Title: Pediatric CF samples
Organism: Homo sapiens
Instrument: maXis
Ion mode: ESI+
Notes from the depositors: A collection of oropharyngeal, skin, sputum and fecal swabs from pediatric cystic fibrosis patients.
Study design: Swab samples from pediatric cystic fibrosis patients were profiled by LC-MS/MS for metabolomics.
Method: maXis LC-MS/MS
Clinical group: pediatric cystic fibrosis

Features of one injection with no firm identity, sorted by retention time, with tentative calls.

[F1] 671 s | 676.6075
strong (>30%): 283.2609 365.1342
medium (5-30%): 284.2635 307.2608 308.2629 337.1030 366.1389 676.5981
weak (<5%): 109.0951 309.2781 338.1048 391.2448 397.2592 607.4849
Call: [M+NH4]+ of C39H78O7; probably CCCCCCCCCCCCCCCC(=O)OCCOCCOCCOCCOCCOCCCCCCCCCCCCC or a near isomer. Confidence 0.72.
Peak formulas, by exact mass: 307.2608 C20H35O2+ | 283.2609 C18H35O2+
Structure candidates for C39H78O7 [M+NH4]+, most likely first: CCCCCCCCCCCCCCCC(=O)OCCOCCOCCOCCOCCOCCCCCCCCCCCCC 0.72 | something else 0.28

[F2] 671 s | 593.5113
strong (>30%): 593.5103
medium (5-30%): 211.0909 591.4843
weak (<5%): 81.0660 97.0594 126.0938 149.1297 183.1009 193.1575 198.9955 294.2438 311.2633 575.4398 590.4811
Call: No confident match or formula.

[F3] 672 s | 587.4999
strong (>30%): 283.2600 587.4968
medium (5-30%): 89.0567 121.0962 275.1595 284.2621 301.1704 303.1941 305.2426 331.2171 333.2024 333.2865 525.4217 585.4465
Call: Best ion formula, uncertain: C36H68NaO4+.

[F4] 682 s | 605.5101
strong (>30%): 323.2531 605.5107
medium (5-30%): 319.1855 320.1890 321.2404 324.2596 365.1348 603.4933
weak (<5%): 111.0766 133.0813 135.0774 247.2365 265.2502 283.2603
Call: Best ion formula, uncertain: C36H70NaO5+. This ion alone may not settle the call. Confidence 0.51.
Peak formulas, by exact mass: 605.5107 precursor | 323.2531 C18H36NaO3+ | 265.2502 C16H34NaO+ | 135.0774 C7H12NaO+

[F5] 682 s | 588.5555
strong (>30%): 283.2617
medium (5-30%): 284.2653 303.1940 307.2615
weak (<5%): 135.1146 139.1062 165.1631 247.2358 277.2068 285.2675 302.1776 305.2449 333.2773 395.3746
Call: Likely formula C35H70O5 ([M+NH4]+, ion C35H74NO5+). Confidence 0.82.
Peak formulas, by exact mass: 307.2615 C20H35O2+ | 283.2617 C18H35O2+
Structure candidates for C35H70O5 [M+NH4]+, most likely first: 2-[2-(2-tridecoxyethoxy)ethoxy]ethyl hexadecanoate, CCCCCCCCCCCCCCCC(=O)OCCOCCOCCOCCCCCCCCCCCCC 0.52 | something else 0.48

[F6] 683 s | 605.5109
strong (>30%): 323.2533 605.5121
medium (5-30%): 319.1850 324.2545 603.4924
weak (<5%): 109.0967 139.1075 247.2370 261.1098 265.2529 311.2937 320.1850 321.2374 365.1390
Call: Best ion formula, uncertain: C36H70NaO5+. This ion alone may not settle the call. Confidence 0.51.
Peak formulas, by exact mass: 605.5121 precursor | 323.2533 C18H36NaO3+ | 321.2374 C18H34NaO3+ | 311.2937 C20H39O2+ | 265.2529 C18H33O+

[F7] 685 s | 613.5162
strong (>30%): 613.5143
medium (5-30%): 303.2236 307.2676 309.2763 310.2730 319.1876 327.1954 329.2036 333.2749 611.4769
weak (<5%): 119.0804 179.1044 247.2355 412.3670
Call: Best ion formula, uncertain: C38H70NaO4+.

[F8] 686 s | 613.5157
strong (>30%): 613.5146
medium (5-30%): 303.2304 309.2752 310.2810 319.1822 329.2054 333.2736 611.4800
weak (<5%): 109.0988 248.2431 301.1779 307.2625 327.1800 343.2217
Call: Best ion formula, uncertain: C38H70NaO4+.

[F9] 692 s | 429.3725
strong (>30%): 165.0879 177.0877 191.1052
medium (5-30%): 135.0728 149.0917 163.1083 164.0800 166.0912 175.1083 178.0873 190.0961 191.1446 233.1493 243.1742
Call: Best ion formula, uncertain: C29H49O2+. Much of the strong signal is not assigned to this ion.

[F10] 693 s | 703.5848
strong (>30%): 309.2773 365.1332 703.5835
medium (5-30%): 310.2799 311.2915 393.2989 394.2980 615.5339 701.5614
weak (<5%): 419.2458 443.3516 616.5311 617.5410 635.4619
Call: Best ion formula, uncertain: C42H80NaO6+. This ion alone may not settle the call. Confidence 0.64.
Peak formulas, by exact mass: 703.5835 precursor | 615.5339 C40H71O4+ | 393.2989 C24H41O4+ | 309.2773 C20H37O2+

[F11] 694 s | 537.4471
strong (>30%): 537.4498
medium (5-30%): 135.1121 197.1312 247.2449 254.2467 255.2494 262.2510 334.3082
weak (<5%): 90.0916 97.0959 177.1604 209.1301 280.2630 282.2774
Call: Best ion formula, uncertain: C31H62NaO5+. This ion alone may not settle the call.

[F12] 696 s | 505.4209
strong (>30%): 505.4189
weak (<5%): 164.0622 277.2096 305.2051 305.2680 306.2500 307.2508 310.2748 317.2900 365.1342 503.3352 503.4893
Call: Best ion formula, uncertain: C30H58NaO4+. This ion alone may not settle the call.

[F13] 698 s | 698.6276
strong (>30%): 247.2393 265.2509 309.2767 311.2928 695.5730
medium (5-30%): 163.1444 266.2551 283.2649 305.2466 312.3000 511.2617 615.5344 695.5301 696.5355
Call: Best ion formula, uncertain: C42H84NO6+.
Peak formulas, by exact mass: 311.2928 C20H39O2+ | 309.2767 C20H37O2+ | 305.2466 C20H33O2+ | 265.2509 C18H33O+

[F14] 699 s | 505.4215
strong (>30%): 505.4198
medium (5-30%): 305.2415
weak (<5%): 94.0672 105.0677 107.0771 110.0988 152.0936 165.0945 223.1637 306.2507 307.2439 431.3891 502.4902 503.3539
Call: Best ion formula, uncertain: C30H58NaO4+.

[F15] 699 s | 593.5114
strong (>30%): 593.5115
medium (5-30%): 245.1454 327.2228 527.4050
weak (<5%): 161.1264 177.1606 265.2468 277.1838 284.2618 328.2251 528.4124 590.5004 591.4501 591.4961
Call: Best ion formula, uncertain: C35H70NaO5+. This ion alone may not settle the call.

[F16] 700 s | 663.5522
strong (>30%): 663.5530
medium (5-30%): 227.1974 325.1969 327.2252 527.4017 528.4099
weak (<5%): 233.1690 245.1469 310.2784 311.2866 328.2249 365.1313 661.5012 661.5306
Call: Best ion formula, uncertain: C41H75O6+. This scan alone may not settle the call.

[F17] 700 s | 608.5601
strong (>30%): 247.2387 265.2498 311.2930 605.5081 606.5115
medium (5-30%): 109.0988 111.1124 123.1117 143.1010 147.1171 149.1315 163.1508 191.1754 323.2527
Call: Likely formula C38H70O4 ([M+NH4]+, ion C38H74NO4+). Much of the strong signal is not assigned to this ion.

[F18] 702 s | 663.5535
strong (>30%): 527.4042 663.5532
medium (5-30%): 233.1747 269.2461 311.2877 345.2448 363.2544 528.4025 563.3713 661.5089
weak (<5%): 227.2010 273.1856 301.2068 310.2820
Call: Best ion formula, uncertain: C41H75O6+. This scan alone may not settle the call.

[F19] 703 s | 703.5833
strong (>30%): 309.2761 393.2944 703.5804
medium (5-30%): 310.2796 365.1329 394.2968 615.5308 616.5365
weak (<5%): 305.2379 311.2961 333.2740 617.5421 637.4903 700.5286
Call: Best ion formula, uncertain: C42H80NaO6+.
Peak formulas, by exact mass: 703.5804 precursor | 393.2944 C22H42NaO4+ | 333.2740 C20H38NaO2+ | 309.2761 C18H38NaO2+

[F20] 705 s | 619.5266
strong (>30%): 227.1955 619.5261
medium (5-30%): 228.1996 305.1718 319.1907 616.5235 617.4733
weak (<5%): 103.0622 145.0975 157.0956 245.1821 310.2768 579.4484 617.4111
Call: Best ion formula, uncertain: C39H71O5+. This scan alone may not settle the call.

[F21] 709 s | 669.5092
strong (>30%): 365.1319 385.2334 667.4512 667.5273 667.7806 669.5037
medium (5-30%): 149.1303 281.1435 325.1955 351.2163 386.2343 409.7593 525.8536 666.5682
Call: Best ion formula, uncertain: C42H69O6+. This scan alone may not settle the call. Much of the strong signal is not assigned to this ion.

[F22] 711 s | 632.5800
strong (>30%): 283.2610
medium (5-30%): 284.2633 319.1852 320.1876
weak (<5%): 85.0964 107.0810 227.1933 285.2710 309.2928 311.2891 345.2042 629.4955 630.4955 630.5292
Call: [M+NH4]+ of C37H74O6; a weak lead is CCCCCCCCCCCCCCCC(=O)OCCOCCOCCOCCOCCCCCCCCCCCCC or something close to it. Class: Fatty Acyls. Confidence 0.51.
Peak formulas, by exact mass: 283.2610 C18H35O2+
Structure candidates for C37H74O6 [M+NH4]+, most likely first: CCCCCCCCCCCCCCCC(=O)OCCOCCOCCOCCOCCCCCCCCCCCCC 0.39 | something else 0.61

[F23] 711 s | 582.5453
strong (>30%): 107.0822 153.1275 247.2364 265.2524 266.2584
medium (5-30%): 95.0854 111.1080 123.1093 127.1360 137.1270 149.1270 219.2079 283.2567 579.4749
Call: Best ion formula, uncertain: C36H72NO4+.

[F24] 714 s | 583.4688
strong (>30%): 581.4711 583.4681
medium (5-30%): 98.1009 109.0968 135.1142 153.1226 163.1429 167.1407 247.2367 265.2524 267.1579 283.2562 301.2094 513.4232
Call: Best ion formula, uncertain: C36H64NaO4+. This ion alone may not settle the call.

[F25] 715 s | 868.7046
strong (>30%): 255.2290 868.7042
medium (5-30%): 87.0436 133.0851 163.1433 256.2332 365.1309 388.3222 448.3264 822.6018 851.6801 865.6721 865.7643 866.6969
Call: Fragments with one fitting formula: 163.1433 C7H19N2O2+, 87.0436 C4H7O2+.

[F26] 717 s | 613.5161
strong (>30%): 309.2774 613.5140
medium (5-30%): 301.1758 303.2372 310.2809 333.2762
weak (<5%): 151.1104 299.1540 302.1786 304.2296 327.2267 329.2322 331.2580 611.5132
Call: Likely formula C38H70O4 ([M+Na]+, ion C38H70NaO4+). Class: Fatty Acyls. Confidence 0.90.
Peak formulas, by exact mass: 613.5140 precursor | 309.2774 C20H37O2+ | 301.1758 C17H26NaO3+ | 151.1104 C10H15O+
Structure candidates for C38H70O4 [M+Na]+, most likely first: Polyoxyethylene dioleate, CCCCCCCCC=CCCCCCCCC(=O)OCCOC(=O)CCCCCCCC=CCCCCCCCC 0.49 | Coixenolide, CCCCCCC=CCCCCCCCCCC(=O)OC(C)C(C)OC(=O)CCCCCCCC=CCCCCCC 0.11 | 20-[(9Z,12Z)-octadeca-9,12-dienoyl]oxyicosanoic acid, CCCCCC=CCC=CCCCCCCCC(=O)OCCCCCCCCCCCCCCCCCCCC(=O)O 0.07 | something else 0.33

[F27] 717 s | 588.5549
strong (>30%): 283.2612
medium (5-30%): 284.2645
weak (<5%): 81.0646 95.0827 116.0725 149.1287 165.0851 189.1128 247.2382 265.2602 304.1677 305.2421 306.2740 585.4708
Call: Likely formula C35H70O5 ([M+NH4]+, ion C35H74NO5+). This scan alone may not settle the call. Confidence 0.83.
Peak formulas, by exact mass: 283.2612 C18H35O2+
Structure candidates for C35H70O5 [M+NH4]+, most likely first: 2-[2-(2-tridecoxyethoxy)ethoxy]ethyl hexadecanoate, CCCCCCCCCCCCCCCC(=O)OCCOCCOCCOCCCCCCCCCCCCC 0.42 | something else 0.58

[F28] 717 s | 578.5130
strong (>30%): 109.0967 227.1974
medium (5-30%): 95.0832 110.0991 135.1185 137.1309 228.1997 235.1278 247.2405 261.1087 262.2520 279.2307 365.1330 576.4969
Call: Best ion formula, uncertain: C36H68NO4+. Much of the strong signal is not assigned to this ion.

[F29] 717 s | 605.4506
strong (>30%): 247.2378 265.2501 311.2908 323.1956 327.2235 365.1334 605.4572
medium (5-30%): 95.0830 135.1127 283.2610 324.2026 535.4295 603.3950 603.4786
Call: Best ion formula, uncertain: C38H62NaO4+. This ion alone may not settle the call.
